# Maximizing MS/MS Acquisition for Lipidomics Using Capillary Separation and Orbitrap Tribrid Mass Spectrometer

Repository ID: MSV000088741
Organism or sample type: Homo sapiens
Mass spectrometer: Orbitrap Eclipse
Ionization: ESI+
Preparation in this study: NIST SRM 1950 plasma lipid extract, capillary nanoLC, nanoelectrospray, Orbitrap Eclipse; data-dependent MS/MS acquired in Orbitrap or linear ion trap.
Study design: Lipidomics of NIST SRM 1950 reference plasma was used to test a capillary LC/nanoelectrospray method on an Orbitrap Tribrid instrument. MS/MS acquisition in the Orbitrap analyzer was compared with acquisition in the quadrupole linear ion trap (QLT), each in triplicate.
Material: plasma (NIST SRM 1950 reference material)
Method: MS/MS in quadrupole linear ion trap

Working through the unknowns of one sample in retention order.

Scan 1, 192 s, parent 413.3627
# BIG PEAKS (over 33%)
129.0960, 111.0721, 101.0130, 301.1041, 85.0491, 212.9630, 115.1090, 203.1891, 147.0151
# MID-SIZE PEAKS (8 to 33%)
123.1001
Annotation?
Not annotated.

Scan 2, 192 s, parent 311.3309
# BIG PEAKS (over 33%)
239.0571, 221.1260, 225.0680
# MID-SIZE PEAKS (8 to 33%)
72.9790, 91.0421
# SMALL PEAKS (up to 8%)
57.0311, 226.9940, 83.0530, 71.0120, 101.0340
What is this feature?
Reads as siloxane background ion. A better scan would help confirm this. Estimated probability 0.93.

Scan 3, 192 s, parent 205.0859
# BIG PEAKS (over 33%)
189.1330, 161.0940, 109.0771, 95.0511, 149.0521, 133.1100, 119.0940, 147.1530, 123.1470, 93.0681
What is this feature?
Best ion formula, uncertain: C12H13O3+. A better scan would help confirm this. Much of the strong signal is not assigned to this ion.
